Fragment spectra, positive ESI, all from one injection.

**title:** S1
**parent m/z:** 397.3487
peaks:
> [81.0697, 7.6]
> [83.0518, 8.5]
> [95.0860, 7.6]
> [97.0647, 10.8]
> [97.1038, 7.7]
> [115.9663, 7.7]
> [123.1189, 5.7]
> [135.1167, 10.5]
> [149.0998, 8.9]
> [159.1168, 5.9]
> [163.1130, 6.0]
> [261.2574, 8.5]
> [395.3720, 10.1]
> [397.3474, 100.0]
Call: The ion is C28H45O+. tR 9.3 min.

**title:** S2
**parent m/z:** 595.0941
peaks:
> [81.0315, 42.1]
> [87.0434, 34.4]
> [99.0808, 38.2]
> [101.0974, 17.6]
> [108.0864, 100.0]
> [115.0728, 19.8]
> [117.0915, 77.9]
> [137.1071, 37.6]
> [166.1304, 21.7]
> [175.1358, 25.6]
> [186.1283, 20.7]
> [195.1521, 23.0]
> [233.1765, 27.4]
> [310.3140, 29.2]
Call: Fragments with one fitting formula: 137.1071 C8H13N2+, 101.0974 C6H13O+, 87.0434 C4H7O2+. Formula: undetermined. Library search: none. tR 9.3 min.

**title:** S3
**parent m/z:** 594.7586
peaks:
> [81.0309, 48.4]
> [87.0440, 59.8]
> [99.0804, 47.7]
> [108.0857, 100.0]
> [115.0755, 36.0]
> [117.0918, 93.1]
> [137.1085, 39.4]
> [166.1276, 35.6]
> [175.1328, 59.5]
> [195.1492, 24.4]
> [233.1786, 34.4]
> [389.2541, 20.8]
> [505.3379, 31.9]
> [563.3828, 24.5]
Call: Fragments with one fitting formula: 137.1085 C8H13N2+, 117.0918 C6H13O2+, 87.0440 C4H7O2+. Formula: undetermined. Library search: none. tR 9.3 min.

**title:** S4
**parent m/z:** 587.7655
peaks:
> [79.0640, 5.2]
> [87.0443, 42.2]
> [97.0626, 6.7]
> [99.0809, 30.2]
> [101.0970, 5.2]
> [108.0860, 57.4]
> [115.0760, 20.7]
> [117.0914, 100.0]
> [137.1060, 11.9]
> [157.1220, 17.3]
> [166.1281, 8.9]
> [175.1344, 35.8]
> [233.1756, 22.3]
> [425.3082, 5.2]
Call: Fragments with one fitting formula: 101.0970 C6H13O+, 87.0443 C4H7O2+. Formula: undetermined. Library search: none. tR 9.3 min.

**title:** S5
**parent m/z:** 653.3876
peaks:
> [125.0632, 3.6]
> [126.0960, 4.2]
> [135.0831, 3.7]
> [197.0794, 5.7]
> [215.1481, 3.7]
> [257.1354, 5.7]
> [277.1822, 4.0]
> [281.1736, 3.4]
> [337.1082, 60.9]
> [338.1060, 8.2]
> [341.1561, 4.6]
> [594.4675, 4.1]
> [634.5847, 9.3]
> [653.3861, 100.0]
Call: Tentative composition C35H57O11+. A better scan would help confirm this. tR 9.4 min.
Peak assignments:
653.3861 C35H57O11+ (precursor)
341.1561 C24H21O2+
337.1082 C20H17O5+
281.1736 C16H25O4+
277.1822 C17H25O3+

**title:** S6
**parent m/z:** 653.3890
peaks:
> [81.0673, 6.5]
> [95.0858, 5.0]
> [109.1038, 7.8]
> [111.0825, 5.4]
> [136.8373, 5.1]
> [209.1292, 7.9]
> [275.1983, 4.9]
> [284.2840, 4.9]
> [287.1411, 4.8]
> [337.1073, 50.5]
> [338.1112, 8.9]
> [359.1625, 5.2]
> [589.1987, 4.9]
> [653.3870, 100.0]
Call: Tentative composition C35H57O11+. A better scan would help confirm this. tR 9.4 min.
Peak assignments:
653.3870 C35H57O11+ (precursor)
359.1625 C24H23O3+
337.1073 C20H17O5+
95.0858 C7H11+

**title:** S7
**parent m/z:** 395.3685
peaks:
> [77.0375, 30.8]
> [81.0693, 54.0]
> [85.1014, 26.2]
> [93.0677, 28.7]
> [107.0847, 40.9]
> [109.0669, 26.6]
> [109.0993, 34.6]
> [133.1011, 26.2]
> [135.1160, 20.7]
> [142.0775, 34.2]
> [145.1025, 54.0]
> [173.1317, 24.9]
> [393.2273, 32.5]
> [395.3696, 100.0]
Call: Tentative composition C29H47+. tR 9.5 min.

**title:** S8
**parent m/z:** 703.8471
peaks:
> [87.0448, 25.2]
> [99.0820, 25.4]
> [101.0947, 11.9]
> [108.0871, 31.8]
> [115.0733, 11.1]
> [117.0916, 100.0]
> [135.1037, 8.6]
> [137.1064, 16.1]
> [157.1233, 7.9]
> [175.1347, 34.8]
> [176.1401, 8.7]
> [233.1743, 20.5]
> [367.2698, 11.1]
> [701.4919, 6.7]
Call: Fragments with one fitting formula: 157.1233 C9H17O2+, 87.0448 C4H7O2+. Formula: undetermined. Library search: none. tR 9.5 min.

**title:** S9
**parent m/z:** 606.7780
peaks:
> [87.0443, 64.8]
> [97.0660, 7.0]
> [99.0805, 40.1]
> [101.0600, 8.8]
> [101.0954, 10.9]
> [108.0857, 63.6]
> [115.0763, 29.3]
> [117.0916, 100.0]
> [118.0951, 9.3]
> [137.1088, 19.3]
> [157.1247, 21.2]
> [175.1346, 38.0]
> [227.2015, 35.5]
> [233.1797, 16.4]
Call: Fragments with one fitting formula: 115.0763 C6H11O2+, 97.0660 C6H9O+, 87.0443 C4H7O2+. Formula: undetermined. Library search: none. tR 9.5 min.

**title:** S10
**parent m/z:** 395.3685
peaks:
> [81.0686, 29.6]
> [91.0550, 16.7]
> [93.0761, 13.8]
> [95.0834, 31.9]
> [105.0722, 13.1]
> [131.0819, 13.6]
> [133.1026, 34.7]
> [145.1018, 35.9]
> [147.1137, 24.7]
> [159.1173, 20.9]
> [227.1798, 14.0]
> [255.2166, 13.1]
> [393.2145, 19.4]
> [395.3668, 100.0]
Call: Tentative composition C29H47+. tR 9.6 min.

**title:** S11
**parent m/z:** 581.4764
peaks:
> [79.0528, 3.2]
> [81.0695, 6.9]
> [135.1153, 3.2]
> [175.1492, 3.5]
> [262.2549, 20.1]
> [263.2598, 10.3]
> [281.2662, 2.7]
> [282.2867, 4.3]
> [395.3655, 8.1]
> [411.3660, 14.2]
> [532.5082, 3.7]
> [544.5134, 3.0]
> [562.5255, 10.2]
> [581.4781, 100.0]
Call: Formula: undetermined. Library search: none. tR 9.6 min.

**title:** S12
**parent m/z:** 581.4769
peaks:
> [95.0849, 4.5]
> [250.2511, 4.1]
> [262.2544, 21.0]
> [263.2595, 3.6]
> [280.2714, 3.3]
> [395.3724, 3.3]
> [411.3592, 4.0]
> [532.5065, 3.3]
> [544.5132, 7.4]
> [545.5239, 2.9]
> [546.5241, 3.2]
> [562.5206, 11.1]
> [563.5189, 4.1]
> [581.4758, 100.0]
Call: Formula: undetermined. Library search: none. tR 9.6 min.

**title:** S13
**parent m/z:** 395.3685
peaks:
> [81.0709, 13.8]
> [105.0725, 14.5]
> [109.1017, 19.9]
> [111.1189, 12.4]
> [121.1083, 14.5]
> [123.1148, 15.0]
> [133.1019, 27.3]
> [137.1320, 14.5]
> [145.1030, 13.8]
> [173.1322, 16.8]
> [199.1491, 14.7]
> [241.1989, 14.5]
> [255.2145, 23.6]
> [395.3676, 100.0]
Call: Tentative composition C29H47+. A better scan would help confirm this. tR 9.6 min.

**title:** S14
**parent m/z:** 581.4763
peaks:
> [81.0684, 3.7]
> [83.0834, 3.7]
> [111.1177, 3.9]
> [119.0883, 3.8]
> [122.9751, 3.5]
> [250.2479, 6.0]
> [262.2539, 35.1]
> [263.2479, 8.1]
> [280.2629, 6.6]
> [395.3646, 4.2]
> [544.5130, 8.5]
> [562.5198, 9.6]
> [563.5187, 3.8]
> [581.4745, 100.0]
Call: Fragments with one fitting formula: 111.1177 C8H15+. Formula: undetermined. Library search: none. tR 9.6 min.

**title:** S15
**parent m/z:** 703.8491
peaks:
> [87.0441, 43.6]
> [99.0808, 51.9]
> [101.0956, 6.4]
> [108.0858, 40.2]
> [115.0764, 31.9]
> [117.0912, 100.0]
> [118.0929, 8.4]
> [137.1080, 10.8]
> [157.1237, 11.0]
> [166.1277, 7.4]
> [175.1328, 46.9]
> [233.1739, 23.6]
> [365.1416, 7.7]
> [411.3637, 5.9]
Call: Fragments with one fitting formula: 157.1237 C9H17O2+, 137.1080 C8H13N2+, 115.0764 C6H11O2+, 87.0441 C4H7O2+. Formula: undetermined. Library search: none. tR 9.6 min.

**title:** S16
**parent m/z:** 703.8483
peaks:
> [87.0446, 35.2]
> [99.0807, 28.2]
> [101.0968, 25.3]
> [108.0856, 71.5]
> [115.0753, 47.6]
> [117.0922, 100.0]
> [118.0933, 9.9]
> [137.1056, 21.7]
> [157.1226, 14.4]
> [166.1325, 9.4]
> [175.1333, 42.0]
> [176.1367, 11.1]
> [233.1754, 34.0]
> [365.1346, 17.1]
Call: Fragments with one fitting formula: 117.0922 C6H13O2+, 101.0968 C6H13O+, 87.0446 C4H7O2+. Formula: undetermined. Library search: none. tR 9.7 min.

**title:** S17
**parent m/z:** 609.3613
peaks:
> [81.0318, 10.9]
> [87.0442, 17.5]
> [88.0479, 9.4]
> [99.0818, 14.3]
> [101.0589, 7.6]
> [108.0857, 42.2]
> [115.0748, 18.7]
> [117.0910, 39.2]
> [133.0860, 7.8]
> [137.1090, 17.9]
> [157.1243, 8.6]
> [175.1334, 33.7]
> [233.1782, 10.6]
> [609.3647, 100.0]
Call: Fragments with one fitting formula: 99.0818 C6H11O+, 87.0442 C4H7O2+. Formula: undetermined. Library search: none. tR 9.7 min.

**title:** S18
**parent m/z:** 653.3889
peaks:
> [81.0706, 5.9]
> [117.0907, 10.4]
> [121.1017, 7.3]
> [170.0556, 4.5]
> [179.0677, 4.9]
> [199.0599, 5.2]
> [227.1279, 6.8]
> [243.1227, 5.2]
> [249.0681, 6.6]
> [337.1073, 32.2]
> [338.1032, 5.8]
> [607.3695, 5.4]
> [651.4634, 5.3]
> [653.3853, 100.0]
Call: Fragments with one fitting formula: 170.0556 C6H8N3O3+, 121.1017 C9H13+, 81.0706 C6H9+. Formula: undetermined. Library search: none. tR 9.7 min.

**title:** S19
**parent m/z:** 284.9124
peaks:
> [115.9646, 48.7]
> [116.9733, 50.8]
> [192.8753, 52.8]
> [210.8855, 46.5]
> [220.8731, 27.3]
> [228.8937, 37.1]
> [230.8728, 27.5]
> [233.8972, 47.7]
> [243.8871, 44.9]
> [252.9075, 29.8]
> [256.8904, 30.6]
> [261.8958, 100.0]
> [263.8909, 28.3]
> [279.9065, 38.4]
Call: Reads as inorganic or metal-containing ion. A better scan would help confirm this. tR 9.7 min.

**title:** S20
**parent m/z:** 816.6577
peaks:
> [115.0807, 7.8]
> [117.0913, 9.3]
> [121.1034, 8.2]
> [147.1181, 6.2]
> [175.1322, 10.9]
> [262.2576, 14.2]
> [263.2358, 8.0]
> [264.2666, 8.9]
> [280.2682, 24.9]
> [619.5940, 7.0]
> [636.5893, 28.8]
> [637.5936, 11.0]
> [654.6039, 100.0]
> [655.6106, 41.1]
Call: C46H90NO10+; most likely C46H89NO10 as [M+H]+. No structure assigned. tR 9.7 min.
Peak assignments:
654.6039 C40H80NO5+
636.5893 C40H78NO4+
263.2358 C18H31O+
175.1322 C9H19O3+
147.1181 C11H15+
117.0913 C6H13O2+

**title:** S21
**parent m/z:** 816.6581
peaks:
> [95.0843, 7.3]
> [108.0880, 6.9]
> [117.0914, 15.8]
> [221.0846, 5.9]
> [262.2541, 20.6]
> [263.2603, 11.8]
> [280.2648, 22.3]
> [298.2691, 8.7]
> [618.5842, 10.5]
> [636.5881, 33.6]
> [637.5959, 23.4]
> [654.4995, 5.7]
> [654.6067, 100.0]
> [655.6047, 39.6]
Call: Tentatively the lipid HexCer 40:1;O4 (C46H89NO10, [M+H]+). tR 9.7 min.
Peak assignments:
655.6047 C44H79O3+
654.6067 C40H80NO5+
637.5959 C44H77O2+
636.5881 C44H76O2+•
618.5842 C40H76NO3+
280.2648 C18H34NO+
262.2541 C18H32N+
117.0914 C6H13O2+

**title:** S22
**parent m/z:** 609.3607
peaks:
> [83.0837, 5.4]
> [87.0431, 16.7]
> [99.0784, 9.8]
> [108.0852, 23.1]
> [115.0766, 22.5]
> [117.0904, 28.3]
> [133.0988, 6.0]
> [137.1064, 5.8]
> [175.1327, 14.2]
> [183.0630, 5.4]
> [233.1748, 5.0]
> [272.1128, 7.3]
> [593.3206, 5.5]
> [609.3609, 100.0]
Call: Fragments with one fitting formula: 115.0766 C6H11O2+, 87.0431 C4H7O2+. Formula: undetermined. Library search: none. tR 9.7 min.

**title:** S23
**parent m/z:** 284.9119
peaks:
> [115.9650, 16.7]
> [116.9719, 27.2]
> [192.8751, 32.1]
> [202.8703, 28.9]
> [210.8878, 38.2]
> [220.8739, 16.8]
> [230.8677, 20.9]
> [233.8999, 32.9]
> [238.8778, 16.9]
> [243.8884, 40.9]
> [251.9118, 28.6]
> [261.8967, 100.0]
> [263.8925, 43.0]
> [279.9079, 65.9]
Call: Reads as inorganic or metal-containing ion. tR 9.7 min.

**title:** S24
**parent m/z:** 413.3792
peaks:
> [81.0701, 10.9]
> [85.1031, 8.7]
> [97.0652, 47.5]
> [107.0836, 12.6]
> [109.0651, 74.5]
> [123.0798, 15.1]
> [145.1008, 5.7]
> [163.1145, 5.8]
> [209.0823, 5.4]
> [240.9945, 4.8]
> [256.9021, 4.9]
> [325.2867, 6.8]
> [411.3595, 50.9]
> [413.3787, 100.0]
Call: C29H49O+; most likely C29H48O as [M+H]+. No structure assigned. Likely class: Steroids and steroid derivatives. tR 9.7 min.
Peak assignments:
413.3787 C29H49O+ (precursor)
145.1008 C11H13+
123.0798 C8H11O+
109.0651 C7H9O+
97.0652 C6H9O+
81.0701 C6H9+
Candidates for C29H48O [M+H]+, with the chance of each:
CC(C)CCCC(C)C1CCC2C3C(CCC12C)C1(C)CCC(=O)C=C1CC3(C)C (0.06)
CCC(CCCCC1CCC2C3CCC4=CC(=O)CCC4(C)C3CCC12C)C(C)C (0.05)
not listed (0.89)

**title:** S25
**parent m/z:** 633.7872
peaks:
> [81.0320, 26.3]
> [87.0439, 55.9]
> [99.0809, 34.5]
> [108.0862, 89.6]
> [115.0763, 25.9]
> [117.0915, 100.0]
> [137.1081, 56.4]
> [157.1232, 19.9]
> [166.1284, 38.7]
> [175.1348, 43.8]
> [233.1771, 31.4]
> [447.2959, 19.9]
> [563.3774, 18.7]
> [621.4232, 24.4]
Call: Fragments with one fitting formula: 157.1232 C9H17O2+, 137.1081 C8H13N2+, 115.0763 C6H11O2+, 87.0439 C4H7O2+. Formula: undetermined. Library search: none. tR 9.8 min.

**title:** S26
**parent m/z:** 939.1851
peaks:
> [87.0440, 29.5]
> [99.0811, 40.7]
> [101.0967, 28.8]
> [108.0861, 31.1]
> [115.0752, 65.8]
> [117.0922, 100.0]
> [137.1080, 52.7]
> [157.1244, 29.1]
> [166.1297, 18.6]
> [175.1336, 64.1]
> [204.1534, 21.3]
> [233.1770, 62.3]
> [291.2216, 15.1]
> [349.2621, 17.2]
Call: Fragments with one fitting formula: 137.1080 C8H13N2+, 117.0922 C6H13O2+, 87.0440 C4H7O2+. Formula: undetermined. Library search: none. tR 9.8 min.

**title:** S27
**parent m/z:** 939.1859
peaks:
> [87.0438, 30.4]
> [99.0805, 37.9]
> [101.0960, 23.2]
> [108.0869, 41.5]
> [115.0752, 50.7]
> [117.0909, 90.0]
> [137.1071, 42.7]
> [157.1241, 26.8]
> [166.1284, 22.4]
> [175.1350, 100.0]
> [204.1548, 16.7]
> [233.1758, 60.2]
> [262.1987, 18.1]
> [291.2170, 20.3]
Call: Fragments with one fitting formula: 137.1071 C8H13N2+, 87.0438 C4H7O2+. Formula: undetermined. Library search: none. tR 9.9 min.

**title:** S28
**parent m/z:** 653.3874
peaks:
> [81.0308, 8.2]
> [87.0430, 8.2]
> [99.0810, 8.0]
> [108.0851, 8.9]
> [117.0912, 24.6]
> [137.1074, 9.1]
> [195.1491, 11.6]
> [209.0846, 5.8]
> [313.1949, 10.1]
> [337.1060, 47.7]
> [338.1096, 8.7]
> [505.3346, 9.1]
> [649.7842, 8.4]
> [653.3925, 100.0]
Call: Fragments with one fitting formula: 137.1074 C8H13N2+, 87.0430 C4H7O2+. Formula: undetermined. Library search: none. tR 9.9 min.

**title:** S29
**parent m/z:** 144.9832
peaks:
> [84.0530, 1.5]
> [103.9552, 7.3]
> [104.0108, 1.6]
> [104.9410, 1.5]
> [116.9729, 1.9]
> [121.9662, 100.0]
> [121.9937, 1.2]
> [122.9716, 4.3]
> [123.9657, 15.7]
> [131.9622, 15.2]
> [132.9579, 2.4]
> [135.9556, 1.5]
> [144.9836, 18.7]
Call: Reads as inorganic or metal-containing ion. tR 9.9 min.

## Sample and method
Sample origin: Homo sapiens
Instrument: maXis
Extract: ethanol extraction
Material: stool
Recent antibiotic use: <1 week
Data set: CMI - UVA Fecal Metabolomics 10.11.2018
Tags: CMI, GNPS, Fecal, Metabolomics
Repository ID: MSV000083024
